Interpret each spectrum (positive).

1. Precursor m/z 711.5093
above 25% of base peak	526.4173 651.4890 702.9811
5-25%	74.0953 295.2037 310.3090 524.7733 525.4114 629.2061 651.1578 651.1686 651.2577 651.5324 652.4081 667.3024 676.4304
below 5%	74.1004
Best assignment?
Losses from the precursor: C2H4O2 to 651.4890. Fragments with one fitting formula: 74.0953 C4H12N+. Retention time: 2.7 min.

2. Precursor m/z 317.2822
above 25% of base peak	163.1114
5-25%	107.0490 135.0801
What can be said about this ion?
The ion is C20H38NaO+. Another ion of the same compound would help confirm this. Retention time: 3.3 min.

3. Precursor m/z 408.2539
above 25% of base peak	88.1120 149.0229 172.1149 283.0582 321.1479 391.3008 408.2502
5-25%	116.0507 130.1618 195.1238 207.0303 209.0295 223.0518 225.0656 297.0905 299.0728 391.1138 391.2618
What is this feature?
Fragments with one fitting formula: 116.0507 C8H6N+, 88.1120 C5H14N+. Retention time: 1.4 min.

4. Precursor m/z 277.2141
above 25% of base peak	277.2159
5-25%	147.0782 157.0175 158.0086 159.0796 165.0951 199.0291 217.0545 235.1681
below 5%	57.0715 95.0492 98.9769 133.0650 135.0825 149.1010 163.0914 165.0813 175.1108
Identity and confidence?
Best ion formula, uncertain: C16H30NaO2+. Another ion of the same compound would help confirm this. Retention time: 2.4 min.

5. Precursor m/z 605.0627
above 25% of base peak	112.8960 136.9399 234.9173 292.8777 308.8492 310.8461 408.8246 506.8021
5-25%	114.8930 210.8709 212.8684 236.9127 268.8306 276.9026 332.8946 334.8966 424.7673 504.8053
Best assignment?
Likely inorganic or metal-containing ion. Retention time: 0.4 min.

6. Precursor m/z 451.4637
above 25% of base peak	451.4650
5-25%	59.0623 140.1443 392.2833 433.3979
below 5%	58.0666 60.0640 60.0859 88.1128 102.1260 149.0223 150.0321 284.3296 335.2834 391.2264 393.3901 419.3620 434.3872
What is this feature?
Fragments with one fitting formula: 140.1443 C9H18N+, 88.1128 C5H14N+. Retention time: 4.3 min.

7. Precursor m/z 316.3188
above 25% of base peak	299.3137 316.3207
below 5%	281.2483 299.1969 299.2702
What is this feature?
Best ion formula, uncertain: C19H42NO2+. Retention time: 3.6 min.

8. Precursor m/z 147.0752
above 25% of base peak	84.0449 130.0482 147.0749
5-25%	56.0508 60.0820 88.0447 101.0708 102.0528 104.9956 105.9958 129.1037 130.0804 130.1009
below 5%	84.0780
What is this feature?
Losses from the precursor: NH3 to 130.0482. Fragments with one fitting formula: 101.0708 C4H9N2O+, 84.0449 C4H6NO+. Often a marker: 84.0449 (glutamate or glutamine fragment); isomers are possible. Retention time: 0.4 min.

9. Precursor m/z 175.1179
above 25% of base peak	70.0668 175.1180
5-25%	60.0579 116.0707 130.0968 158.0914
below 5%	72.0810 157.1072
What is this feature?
The ion is C6H15N4O2+. Retention time: 0.1 min.

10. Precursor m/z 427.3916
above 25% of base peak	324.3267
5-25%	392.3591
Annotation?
Ranked ion formulas (unconfirmed): C25H51N2O3+ (47% of fragment height). Retention time: 2.4 min.

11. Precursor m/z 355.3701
above 25% of base peak	296.2943 [C19H38NO+ (C3H9N lost)] 355.3651 [C22H47N2O+ precursor]
5-25%	135.0799 233.1555
below 5%	149.0576 191.1425
Which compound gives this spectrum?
Ion C22H47N2O+, likely [M]+ of C22H47N2O; structure open. Retention time: 1.9 min.
Ranked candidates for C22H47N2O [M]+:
  3-(hexadecanoylamino)propyl-trimethylazanium, CCCCCCCCCCCCCCCC(=O)NCCC[N+](C)(C)C 0.39
  2-[hexadecanoyl(methyl)amino]ethyl-trimethylazanium, CCCCCCCCCCCCCCCC(=O)N(C)CC[N+](C)(C)C 0.06
  CCCCCCCCCCCCCC(=O)NCC(C)(C)C[N+](C)(C)C 0.03
  something else 0.52

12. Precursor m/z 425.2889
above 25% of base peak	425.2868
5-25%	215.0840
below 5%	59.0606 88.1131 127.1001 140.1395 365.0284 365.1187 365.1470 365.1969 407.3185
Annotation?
Best ion formula, uncertain: C22H42NaO6+. Another ion of the same compound would help confirm this. Retention time: 0.9 min.

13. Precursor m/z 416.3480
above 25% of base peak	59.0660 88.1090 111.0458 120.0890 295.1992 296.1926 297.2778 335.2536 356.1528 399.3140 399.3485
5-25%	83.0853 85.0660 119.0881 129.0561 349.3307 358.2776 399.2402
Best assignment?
Fragments with one fitting formula: 85.0660 C5H9O+, 83.0853 C6H11+. Retention time: 2.4 min.

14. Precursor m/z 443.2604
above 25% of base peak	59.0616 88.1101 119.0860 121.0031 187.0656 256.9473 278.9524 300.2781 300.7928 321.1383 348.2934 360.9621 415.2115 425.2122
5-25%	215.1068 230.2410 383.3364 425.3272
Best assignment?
Fragments with one fitting formula: 119.0860 C9H11+, 59.0616 C2H7N2+. Retention time: 0.9 min.

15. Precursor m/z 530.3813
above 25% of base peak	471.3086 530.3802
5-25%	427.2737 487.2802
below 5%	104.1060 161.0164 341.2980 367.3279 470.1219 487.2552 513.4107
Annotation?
Losses from the precursor: C3H9N to 471.3086. Fragments with one fitting formula: 104.1060 C5H14NO+. Retention time: 2.5 min.

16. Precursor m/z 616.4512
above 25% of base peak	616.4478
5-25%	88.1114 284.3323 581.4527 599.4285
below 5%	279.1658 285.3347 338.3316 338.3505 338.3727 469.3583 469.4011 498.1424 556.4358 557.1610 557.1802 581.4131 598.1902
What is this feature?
Fragments with one fitting formula: 88.1114 C5H14N+. Ranked ion formulas (unconfirmed): C32H62N3O8+ (62% of fragment height). Retention time: 4.1 min.

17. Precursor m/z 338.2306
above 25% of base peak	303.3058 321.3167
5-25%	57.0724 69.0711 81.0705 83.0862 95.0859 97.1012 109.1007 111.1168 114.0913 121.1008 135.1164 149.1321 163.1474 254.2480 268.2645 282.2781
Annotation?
Ion C17H33NNaO4+, likely [M+Na]+ of C17H33NO4; structure open. Retention time: 4.5 min.

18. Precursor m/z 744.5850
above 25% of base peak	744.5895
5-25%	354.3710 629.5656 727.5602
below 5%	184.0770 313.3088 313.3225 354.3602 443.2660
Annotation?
Ranked ion formulas (unconfirmed): C44H78N3O6+ (100% of fragment height). Retention time: 3.3 min.

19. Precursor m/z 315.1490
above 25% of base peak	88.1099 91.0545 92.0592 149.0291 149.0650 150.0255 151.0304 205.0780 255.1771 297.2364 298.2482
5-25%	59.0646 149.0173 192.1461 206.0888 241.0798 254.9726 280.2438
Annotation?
Fragments with one fitting formula: 91.0545 C7H7+. Often a marker: 91.0545 (benzyl or tropylium); isomers are possible. Retention time: 1.0 min.

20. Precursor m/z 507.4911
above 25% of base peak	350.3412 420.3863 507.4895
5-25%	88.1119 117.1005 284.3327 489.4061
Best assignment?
Ranked ion formulas (unconfirmed): C32H63N2O2+ (60% of fragment height). The first would be C32H62N2O2 as [M+H]+. Assuming C32H63N2O2+: assigned ions: 420.3863 C27H50NO2+, 350.3412 C23H44NO+, 284.3327 C19H42N+, 88.1119 C5H14N+. Retention time: 4.2 min.

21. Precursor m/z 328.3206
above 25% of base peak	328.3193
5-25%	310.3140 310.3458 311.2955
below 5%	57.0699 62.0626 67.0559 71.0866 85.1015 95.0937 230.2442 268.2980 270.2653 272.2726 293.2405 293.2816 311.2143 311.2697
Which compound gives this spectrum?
The ion is C20H42NO2+. Retention time: 3.2 min.

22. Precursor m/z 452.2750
above 25% of base peak	311.2566 [C19H35O3+ (C2H8NO4P lost)] 452.2751 [C21H43NO7P+ precursor]
5-25%	434.2733
Which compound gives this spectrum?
Best ion formula, uncertain: C21H43NO7P+. This scan alone may not settle the call. Retention time: 1.1 min.

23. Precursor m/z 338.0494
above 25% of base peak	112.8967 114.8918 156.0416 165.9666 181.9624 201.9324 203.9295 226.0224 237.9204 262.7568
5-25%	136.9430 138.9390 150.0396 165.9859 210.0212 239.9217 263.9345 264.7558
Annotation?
Likely inorganic or metal-containing ion. This scan alone may not settle the call. Retention time: 0.4 min.

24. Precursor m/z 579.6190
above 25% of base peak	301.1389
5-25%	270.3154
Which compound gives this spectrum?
Best ion formula, uncertain: C38H79N2O+. Much of the strong signal is not assigned to this ion. Retention time: 3.6 min.

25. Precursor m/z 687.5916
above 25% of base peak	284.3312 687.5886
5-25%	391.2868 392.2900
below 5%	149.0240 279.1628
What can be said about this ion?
Ranked ion formulas (unconfirmed): C39H79N2O7+ (84% of fragment height). Retention time: 4.1 min.

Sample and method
Organism: Mus musculus
Study design: Male C57BL6 mice were fed control or high-fat diet, some given streptozotocin, and some switched back from high-fat to control chow (diet reversal). Plasma, sciatic nerve and dorsal root ganglia were collected at 16 or 24 weeks of age to study effects on neuropathy by lipidomics.
Treatment: high-fat diet plus streptozotocin
Strain: C57BL/6
Material: dorsal root ganglia
Time: 24 weeks of age
Project: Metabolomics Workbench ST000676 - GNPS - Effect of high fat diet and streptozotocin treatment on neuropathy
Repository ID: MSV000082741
